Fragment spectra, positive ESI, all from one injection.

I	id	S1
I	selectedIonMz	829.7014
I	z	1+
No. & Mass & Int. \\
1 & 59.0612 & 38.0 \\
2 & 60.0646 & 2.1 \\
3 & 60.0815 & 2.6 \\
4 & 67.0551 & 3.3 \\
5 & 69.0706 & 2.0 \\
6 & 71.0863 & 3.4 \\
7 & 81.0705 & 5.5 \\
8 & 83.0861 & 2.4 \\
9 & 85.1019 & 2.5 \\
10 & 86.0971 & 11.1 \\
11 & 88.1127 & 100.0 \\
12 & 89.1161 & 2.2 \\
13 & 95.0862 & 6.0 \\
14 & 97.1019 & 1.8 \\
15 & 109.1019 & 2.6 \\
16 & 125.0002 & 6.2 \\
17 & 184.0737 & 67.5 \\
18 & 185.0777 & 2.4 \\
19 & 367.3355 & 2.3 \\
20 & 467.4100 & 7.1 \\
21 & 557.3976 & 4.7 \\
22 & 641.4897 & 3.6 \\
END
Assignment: Fragments with one fitting formula: 95.0862 C7H11+, 88.1127 C5H14N+, 86.0971 C5H12N+, 81.0705 C6H9+, 59.0612 C2H7N2+. Eluted at 885 s.

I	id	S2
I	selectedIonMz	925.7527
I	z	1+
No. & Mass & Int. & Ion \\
1 & 67.0550 & 28.1 & C5H7+ \\
2 & 69.0706 & 15.1 & C5H9+ \\
3 & 71.0863 & 10.9 & C5H11+ \\
4 & 79.0549 & 13.1 & C6H7+ \\
5 & 81.0706 & 38.4 & C6H9+ \\
6 & 83.0863 & 13.9 & C6H11+ \\
7 & 88.1127 & 45.5 &  \\
8 & 93.0704 & 11.6 & C7H9+ \\
9 & 95.0861 & 35.6 & C7H11+ \\
10 & 97.1016 & 9.9 & C7H13+ \\
11 & 107.0860 & 10.7 & C8H11+ \\
12 & 109.1016 & 16.6 & C8H13+ \\
13 & 121.1016 & 9.2 & C9H13+ \\
14 & 133.1013 & 10.9 & C10H13+ \\
15 & 159.1169 & 9.3 & C12H15+ \\
16 & 184.0732 & 10.7 &  \\
17 & 351.2514 & 25.1 & C19H36NaO4+ \\
18 & 367.3362 & 21.3 &  \\
19 & 559.4141 & 9.0 &  \\
20 & 645.5063 & 11.5 & C38H70NaO6+ \\
21 & 669.5065 & 14.7 & C40H70NaO6+ \\
22 & 925.7479 & 100.0 & precursor \\
END
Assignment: Ion formula probably C56H102NaO8+. Estimated probability 0.59. Eluted at 869 s.

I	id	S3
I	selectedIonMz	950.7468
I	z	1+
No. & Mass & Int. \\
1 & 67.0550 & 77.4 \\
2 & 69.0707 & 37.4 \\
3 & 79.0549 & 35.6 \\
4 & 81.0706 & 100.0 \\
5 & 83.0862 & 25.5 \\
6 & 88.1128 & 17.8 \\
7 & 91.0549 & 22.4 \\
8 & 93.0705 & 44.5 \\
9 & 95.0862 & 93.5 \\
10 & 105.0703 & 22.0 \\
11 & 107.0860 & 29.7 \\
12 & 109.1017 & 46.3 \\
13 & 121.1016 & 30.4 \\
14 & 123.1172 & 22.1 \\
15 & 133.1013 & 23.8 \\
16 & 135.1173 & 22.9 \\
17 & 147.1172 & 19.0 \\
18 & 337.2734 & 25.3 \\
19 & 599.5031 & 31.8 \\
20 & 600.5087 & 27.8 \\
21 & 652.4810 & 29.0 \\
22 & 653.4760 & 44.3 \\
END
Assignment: Fragments with one fitting formula: 147.1172 C11H15+, 135.1173 C10H15+, 133.1013 C10H13+, 123.1172 C9H15+, 121.1016 C9H13+, 109.1017 C8H13+, 107.0860 C8H11+, 105.0703 C8H9+, 95.0862 C7H11+, 93.0705 C7H9+, 91.0549 C7H7+, 88.1128 C5H14N+, 83.0862 C6H11+, 81.0706 C6H9+, 79.0549 C6H7+, 69.0707 C5H9+, 67.0550 C5H7+. Eluted at 875 s.

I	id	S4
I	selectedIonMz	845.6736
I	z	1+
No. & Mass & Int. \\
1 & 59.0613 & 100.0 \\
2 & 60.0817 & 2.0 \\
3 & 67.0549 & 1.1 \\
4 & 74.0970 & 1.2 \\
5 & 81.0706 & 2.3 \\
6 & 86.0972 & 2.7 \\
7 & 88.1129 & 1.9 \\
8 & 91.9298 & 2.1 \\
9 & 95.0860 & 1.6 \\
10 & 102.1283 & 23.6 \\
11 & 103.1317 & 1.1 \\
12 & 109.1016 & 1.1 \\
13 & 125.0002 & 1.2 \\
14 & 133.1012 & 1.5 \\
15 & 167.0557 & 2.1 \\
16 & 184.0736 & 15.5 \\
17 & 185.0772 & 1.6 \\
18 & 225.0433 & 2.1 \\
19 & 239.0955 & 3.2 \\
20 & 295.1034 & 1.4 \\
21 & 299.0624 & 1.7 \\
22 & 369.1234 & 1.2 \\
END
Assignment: Fragments with one fitting formula: 102.1283 C6H16N+, 59.0613 C2H7N2+. Eluted at 881 s.

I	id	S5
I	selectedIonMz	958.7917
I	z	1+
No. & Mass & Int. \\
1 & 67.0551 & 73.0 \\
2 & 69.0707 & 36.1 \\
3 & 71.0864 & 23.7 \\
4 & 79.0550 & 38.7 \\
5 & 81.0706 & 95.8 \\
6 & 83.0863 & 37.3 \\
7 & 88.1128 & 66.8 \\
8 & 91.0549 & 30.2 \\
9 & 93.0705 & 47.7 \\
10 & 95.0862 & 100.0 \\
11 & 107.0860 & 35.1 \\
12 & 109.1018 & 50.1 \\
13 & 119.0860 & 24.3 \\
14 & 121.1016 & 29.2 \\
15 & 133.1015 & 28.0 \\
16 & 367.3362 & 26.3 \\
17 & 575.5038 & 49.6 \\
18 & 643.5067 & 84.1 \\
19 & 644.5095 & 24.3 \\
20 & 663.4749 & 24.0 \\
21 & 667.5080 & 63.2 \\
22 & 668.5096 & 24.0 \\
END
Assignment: Fragments with one fitting formula: 133.1015 C10H13+, 121.1016 C9H13+, 119.0860 C9H11+, 109.1018 C8H13+, 107.0860 C8H11+, 95.0862 C7H11+, 93.0705 C7H9+, 91.0549 C7H7+, 88.1128 C5H14N+, 83.0863 C6H11+, 81.0706 C6H9+, 79.0550 C6H7+, 71.0864 C5H11+, 69.0707 C5H9+, 67.0551 C5H7+. Eluted at 880 s.

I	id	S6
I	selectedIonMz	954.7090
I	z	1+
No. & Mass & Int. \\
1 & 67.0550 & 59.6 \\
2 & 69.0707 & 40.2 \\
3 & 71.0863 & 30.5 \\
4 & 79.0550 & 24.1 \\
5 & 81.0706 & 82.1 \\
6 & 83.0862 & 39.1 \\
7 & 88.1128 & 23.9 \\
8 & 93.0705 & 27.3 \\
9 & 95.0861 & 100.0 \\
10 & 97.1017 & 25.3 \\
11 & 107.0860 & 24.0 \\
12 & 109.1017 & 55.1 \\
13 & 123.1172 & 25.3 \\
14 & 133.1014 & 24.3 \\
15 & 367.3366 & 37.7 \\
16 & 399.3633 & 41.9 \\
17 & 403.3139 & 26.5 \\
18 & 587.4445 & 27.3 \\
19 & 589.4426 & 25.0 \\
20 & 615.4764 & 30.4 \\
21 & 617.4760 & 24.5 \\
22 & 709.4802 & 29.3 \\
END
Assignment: Fragments with one fitting formula: 133.1014 C10H13+, 123.1172 C9H15+, 109.1017 C8H13+, 107.0860 C8H11+, 97.1017 C7H13+, 95.0861 C7H11+, 93.0705 C7H9+, 88.1128 C5H14N+, 83.0862 C6H11+, 81.0706 C6H9+, 79.0550 C6H7+, 71.0863 C5H11+, 69.0707 C5H9+, 67.0550 C5H7+. Eluted at 887 s.

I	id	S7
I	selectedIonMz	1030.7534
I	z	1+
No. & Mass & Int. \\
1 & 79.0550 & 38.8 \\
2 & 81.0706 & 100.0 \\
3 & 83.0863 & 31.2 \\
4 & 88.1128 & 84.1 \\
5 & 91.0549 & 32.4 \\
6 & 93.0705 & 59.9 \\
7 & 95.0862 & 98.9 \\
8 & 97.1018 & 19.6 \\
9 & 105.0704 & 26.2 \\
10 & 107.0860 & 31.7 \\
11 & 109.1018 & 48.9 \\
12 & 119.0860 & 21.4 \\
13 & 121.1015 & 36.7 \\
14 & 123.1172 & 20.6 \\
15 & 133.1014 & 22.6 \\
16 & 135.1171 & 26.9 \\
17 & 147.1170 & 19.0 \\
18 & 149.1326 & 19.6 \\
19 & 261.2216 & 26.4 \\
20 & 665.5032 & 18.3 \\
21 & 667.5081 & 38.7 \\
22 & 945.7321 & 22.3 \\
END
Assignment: Fragments with one fitting formula: 149.1326 C11H17+, 147.1170 C11H15+, 135.1171 C10H15+, 133.1014 C10H13+, 123.1172 C9H15+, 121.1015 C9H13+, 119.0860 C9H11+, 109.1018 C8H13+, 107.0860 C8H11+, 105.0704 C8H9+, 97.1018 C7H13+, 95.0862 C7H11+, 93.0705 C7H9+, 91.0549 C7H7+, 88.1128 C5H14N+, 83.0863 C6H11+, 81.0706 C6H9+, 79.0550 C6H7+. Eluted at 888 s.

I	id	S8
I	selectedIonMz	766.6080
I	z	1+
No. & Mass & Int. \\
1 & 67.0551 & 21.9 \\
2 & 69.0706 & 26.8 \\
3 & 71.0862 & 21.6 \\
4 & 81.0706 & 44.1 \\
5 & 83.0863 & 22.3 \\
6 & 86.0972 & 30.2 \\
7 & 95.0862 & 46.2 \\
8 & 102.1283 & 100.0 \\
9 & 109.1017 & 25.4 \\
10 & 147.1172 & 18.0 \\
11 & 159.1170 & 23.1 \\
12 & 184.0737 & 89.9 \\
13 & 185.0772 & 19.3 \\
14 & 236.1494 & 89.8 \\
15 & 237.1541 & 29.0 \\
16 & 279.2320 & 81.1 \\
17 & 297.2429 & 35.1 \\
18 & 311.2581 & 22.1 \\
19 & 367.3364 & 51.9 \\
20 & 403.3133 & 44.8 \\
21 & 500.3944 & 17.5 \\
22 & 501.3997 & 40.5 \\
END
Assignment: Fragments with one fitting formula: 159.1170 C12H15+, 147.1172 C11H15+, 109.1017 C8H13+, 102.1283 C6H16N+, 95.0862 C7H11+, 86.0972 C5H12N+, 83.0863 C6H11+, 81.0706 C6H9+, 71.0862 C5H11+, 69.0706 C5H9+, 67.0551 C5H7+. Eluted at 808 s.

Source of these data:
Source: Homo sapiens
Acquired on: Q-Exactive
Preparation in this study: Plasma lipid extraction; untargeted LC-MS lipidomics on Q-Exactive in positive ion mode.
Material: plasma
Clinical group: early-stage lung cancer
Method: positive mode LC-MS, Q-Exactive
Data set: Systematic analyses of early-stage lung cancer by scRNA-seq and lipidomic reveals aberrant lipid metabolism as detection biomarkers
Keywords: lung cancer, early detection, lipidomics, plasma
